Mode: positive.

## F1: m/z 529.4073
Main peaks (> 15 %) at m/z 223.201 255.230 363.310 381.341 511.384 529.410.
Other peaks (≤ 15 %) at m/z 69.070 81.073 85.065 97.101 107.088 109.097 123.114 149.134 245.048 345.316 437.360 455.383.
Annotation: Ion formula probably C30H57O7+. A better scan would help confirm this. tR 512 s.

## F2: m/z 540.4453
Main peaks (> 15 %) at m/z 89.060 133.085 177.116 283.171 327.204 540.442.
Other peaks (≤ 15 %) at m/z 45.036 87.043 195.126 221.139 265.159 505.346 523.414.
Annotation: Fragments with one fitting formula: 89.060 C4H9O2+, 87.043 C4H7O2+. Formula: undetermined. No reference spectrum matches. tR 513 s.

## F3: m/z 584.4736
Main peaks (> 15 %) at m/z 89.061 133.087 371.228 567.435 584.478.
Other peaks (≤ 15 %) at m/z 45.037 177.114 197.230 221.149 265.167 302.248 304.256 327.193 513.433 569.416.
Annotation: C30H66NO9+; most likely C30H62O9 as [M+NH4]+. No structure assigned. Likely class: Organooxygen compounds. (p = 0.79). tR 513 s.
Ranked candidates for C30H62O9 [M+NH4]+: CCCCCCCCCCCCCCOCCOCCOCCOCCOCCOCCOCCOCCO: 45% | CCCCCCCCCCCCC(C)OCCOCCOCCOCCOCCOCCOCCOCCO (in silico): 3% | something else: 52%
Assigned peaks: 89.061 C4H9O2+ | 133.087 C6H13O3+ | 177.114 C8H17O4+ | 302.248 C20H32NO+ | 371.228 C16H35O9+ | 584.478 C30H66NO9+ (precursor)

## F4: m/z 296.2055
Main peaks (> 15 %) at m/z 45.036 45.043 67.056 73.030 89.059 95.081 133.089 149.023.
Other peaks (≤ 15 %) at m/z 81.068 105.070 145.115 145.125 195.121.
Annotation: Ion formula probably C13H30NO6+. A better scan would help confirm this. (p = 0.87). tR 516 s.
Assigned peaks: 73.030 C3H5O2+ | 89.059 C4H9O2+ | 105.070 C8H9+ | 195.121 C8H19O5+

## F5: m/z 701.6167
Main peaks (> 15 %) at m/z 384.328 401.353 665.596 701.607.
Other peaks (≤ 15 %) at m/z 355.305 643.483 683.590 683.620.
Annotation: [M+H]+ of C44H80N2O4; a weak lead is CCCCCCC(O)CCCCCCCCCCC(=O)NCc1cccc(CNC(=O)CCCCCCCCCCC(O)CCCCCC)c1 or something close to it. Likely class: Fatty Acyls. (p = 0.54). tR 517 s.
Ranked candidates for C44H80N2O4 [M+H]+: CCCCCCC(O)CCCCCCCCCCC(=O)NCc1cccc(CNC(=O)CCCCCCCCCCC(O)CCCCCC)c1: 54% | CCCCCCC(O)CCCCCCCCCCC(=O)NCc1ccc(CNC(=O)CCCCCCCCCCC(O)CCCCCC)cc1: 5% | something else: 41%
Assigned peaks: 384.328 C26H42NO+ | 401.353 C26H45N2O+ | 665.596 C44H77N2O2+

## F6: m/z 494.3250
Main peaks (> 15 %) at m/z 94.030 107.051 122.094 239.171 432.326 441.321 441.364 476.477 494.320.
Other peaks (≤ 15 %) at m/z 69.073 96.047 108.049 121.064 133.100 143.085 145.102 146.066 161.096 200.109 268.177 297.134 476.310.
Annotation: Fragments with one fitting formula: 145.102 C11H13+. Formula: undetermined. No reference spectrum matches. tR 518 s.

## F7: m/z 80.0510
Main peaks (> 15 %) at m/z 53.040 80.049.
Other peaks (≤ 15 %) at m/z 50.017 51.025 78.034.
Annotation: Ion formula C5H6N+; adduct and structure open. tR 519 s.

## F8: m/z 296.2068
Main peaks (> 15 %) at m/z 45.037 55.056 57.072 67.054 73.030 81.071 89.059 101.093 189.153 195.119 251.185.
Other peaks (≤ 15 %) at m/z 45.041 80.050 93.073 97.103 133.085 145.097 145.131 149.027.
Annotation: Neutral losses: CH3NO to 251.185. Fragments with one fitting formula: 145.097 C6H13N2O2+, 89.059 C4H9O2+, 81.071 C6H9+, 80.050 C5H6N+, 67.054 C5H7+. Formula: undetermined. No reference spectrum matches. tR 520 s.

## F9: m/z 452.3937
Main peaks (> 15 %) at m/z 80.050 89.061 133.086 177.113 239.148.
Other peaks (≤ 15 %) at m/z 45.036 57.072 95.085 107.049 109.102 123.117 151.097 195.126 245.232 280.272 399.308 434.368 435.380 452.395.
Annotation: Likely CCCCCCCCCCCCCCOCCOCCOCCOCCOCCO or a close isomer (C24H50O6, [M+NH4]+). Likely class: Organooxygen compounds. (p = 0.72). tR 520 s.
Ranked candidates for C24H50O6 [M+NH4]+: CCCCCCCCCCCCCCOCCOCCOCCOCCOCCO: 72% | something else: 28%
Assigned peaks: 95.085 C7H11+ | 123.117 C9H15+ | 151.097 C6H15O4+ | 239.148 C10H23O6+ | 452.395 C24H54NO6+ (precursor)

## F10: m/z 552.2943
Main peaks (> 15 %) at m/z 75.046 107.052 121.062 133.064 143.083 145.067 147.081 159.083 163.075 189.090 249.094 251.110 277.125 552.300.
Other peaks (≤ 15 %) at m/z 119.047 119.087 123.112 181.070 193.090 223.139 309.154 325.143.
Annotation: Ion formula probably C32H42NO7+. A better scan would help confirm this. (p = 0.79). tR 520 s.
Assigned peaks: 119.087 C9H11+ | 133.064 C9H9O+ | 147.081 C10H11O+ | 163.075 C10H11O2+ | 181.070 C6H13O6+ | 189.090 C12H13O2+ | 325.143 C20H21O4+ | 552.300 C32H42NO7+ (precursor)

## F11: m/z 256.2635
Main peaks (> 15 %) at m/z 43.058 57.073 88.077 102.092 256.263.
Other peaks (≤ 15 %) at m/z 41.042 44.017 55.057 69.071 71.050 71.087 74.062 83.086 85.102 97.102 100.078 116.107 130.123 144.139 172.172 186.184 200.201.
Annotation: Likely Palmitamide, CCCCCCCCCCCCCCCC(N)=O or a close isomer (C16H33NO, [M+H]+). Likely class: Fatty Acyls. (p = 0.85). tR 521 s.
Ranked candidates for C16H33NO [M+H]+: Palmitamide, CCCCCCCCCCCCCCCC(N)=O: 85% | something else: 15%
Assigned peaks: 69.071 C5H9+ | 71.050 C4H7O+ | 83.086 C6H11+ | 85.102 C6H13+ | 88.077 C4H10NO+ | 97.102 C7H13+ | 102.092 C5H12NO+ | 116.107 C6H14NO+ | 130.123 C7H16NO+ | 144.139 C8H18NO+ | 186.184 C11H24NO+ | 200.201 C12H26NO+ | 256.263 C16H34NO+ (precursor)

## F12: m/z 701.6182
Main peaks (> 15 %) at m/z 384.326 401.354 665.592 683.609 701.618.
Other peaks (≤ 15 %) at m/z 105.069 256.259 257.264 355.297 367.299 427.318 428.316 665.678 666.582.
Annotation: Ion formula probably C44H81N2O4+. Likely class: Fatty Acyls. (p = 0.83). tR 521 s.
Assigned peaks: 384.326 C26H42NO+ | 401.354 C26H45N2O+ | 683.609 C44H79N2O3+ | 701.618 C44H81N2O4+ (precursor)

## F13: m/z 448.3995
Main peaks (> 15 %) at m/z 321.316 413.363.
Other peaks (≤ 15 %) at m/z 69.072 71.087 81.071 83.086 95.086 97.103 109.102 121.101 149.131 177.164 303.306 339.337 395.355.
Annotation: Tentatively the lipid MG 22:0;O (C25H50O5, [M+NH4]+). (p = 0.67). tR 521 s.
Assigned peaks: 71.087 C5H11+ | 83.086 C6H11+ | 95.086 C7H11+ | 109.102 C8H13+ | 149.131 C11H17+ | 303.306 C22H39+ | 321.316 C22H41O+ | 395.355 C25H47O3+ | 413.363 C25H49O4+

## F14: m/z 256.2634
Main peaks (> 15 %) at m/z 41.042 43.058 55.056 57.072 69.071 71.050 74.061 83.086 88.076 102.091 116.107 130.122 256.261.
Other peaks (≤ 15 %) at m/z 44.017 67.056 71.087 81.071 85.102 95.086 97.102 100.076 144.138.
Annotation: Ranked ion formulas (unconfirmed): C16H34NO+ 0.68. Top candidate: [M+H]+ of C16H33NO. Assuming C16H34NO+: fragments: 144.138 C8H18NO+, 130.122 C7H16NO+, 116.107 C6H14NO+, 102.091 C5H12NO+, 100.076 C5H10NO+, 97.102 C7H13+, 95.086 C7H11+, 88.076 C4H10NO+, 85.102 C6H13+, 83.086 C6H11+, 81.071 C6H9+, 74.061 C3H8NO+, 71.087 C5H11+, 71.050 C4H7O+. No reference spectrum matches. tR 524 s.

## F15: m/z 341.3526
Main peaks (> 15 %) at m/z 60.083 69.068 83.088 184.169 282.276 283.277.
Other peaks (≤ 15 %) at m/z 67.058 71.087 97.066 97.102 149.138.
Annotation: Ion formula C21H45N2O+; adduct and structure open. A better scan would help confirm this. Much of the strong signal is not assigned to this ion. tR 525 s.

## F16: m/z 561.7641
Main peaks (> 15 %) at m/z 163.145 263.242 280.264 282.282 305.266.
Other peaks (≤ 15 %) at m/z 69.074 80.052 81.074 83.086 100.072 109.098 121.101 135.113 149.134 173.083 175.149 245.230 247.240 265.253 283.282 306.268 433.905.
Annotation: Fragments with one fitting formula: 149.134 C11H17+, 83.086 C6H11+. Formula: undetermined. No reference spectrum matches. tR 526 s.

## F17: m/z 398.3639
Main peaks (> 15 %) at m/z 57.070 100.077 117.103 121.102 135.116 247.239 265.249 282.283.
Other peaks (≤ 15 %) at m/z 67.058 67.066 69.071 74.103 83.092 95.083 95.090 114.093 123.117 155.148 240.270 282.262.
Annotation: Fragments with one fitting formula: 121.102 C9H13+, 117.103 C5H13N2O+, 100.077 C5H10NO+, 69.071 C5H9+, 57.070 C4H9+. Formula: undetermined. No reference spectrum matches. tR 527 s.

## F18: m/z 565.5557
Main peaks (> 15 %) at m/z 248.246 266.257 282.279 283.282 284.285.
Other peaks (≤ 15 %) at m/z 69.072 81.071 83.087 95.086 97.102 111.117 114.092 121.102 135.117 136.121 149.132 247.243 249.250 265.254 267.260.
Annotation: Ion formula probably C36H71N2O2+. The selected precursor is its M+2 isotope peak. tR 527 s.

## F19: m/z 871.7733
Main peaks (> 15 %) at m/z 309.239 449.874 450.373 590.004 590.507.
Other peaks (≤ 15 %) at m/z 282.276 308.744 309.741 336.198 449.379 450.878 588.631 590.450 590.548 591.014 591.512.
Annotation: Ion formula probably C56H103O6+. A better scan would help confirm this. Much of the strong signal is not assigned to this ion. tR 530 s.

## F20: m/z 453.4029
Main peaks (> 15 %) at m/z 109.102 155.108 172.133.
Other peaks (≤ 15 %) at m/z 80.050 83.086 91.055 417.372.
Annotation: Ranked ion formulas (unconfirmed): C27H53N2O3+ 0.58. Top candidate: [M+H]+ of C27H52N2O3. Assuming C27H53N2O3+: assigned ions: 172.133 C9H18NO2+, 155.108 C9H15O2+, 109.102 C8H13+, 80.050 C5H6N+. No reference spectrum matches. tR 531 s.

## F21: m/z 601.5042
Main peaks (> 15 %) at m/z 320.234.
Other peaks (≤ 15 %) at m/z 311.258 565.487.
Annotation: Ion formula probably C36H70KN2O2+. This ion alone may not settle the call. (p = 0.62). tR 531 s.
Assigned peaks: 320.234 C18H35KNO+ | 565.487 C36H66KN2+

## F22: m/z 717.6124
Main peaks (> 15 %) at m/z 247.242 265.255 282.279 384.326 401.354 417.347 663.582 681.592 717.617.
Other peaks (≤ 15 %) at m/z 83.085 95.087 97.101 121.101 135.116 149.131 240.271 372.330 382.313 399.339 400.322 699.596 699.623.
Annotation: Ion formula probably C44H81N2O5+. A better scan would help confirm this. (p = 0.81). tR 532 s.
Assigned peaks: 83.085 C6H11+ | 95.087 C7H11+ | 97.101 C7H13+ | 121.101 C9H13+ | 135.116 C10H15+ | 247.242 C18H31+ | 265.255 C18H33O+ | 282.279 C18H36NO+ | 382.313 C26H40NO+ | 384.326 C26H42NO+ | 399.339 C26H43N2O+ | 400.322 C26H42NO2+ | 401.354 C26H45N2O+ | 417.347 C26H45N2O2+ | 663.582 C44H75N2O2+ | 681.592 C44H77N2O3+ | 717.617 C44H81N2O5+ (precursor)

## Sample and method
Mass spectrometer: TripleTOF 5600
Study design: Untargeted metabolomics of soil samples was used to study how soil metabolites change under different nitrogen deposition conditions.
Run type: pooled QC
Method: positive mode, TripleTOF 5600
Data set: Nitrogen deposition soil samples
